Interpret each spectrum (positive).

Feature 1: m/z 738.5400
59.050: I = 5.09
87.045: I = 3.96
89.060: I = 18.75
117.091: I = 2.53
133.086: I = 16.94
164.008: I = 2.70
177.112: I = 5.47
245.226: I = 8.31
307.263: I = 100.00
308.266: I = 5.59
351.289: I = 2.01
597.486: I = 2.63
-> Likely CCCCCC=CCC=CCCCCCCCC(=O)OCCOCCOCCOCCOCCOCCOCCOCCOCCOCCO or a close isomer (C38H72O12, [M+NH4]+). Estimated probability 0.72. RT = 58.4 min.
Peak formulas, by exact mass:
  307.263: C20H35O2+
  245.226: C18H29+
  177.112: C8H17O4+
  133.086: C6H13O3+
  89.060: C4H9O2+
  59.050: C3H7O+
Ranked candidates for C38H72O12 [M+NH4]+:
  CCCCCC=CCC=CCCCCCCCC(=O)OCCOCCOCCOCCOCCOCCOCCOCCOCCOCCO, p=0.72
  other, p=0.28

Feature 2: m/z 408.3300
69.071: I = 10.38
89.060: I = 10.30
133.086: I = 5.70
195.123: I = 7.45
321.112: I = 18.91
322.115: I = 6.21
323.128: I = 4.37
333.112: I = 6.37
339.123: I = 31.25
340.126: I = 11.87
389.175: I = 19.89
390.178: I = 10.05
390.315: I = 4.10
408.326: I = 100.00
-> Small ions: 89.060 C4H9O2+, 69.071 C5H9+. Possible markers: 89.060 (polyethylene glycol unit). RT = 58.5 min

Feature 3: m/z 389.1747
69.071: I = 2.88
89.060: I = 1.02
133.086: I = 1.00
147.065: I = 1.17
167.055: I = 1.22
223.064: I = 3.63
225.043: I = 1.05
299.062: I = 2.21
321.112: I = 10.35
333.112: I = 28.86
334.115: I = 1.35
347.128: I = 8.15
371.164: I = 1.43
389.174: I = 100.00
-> Ion formula probably C25H25O4+. Estimated probability 0.67. RT = 58.5 min.
Peak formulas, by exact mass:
  389.174: precursor
  371.164: C25H23O3+ (loss of H2O)
  347.128: C22H19O4+ (loss of C3H6)
  333.112: C21H17O4+ (loss of C4H8)
  321.112: C20H17O4+ (loss of C5H8)
  147.065: C6H11O4+
  69.071: C5H9+

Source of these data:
Source: Aspergillus nidulans
Mass spectrometer: Q Exactive
Preparation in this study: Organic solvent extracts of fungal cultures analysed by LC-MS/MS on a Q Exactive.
Genotype: wild type
Extract: organic solvent extract
Strain: FGSC A4
Dataset: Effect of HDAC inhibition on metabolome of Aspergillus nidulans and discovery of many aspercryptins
Keywords: HDAC inhibition, natural products, Secondary Metabolites, aspercryptin, fellutamide
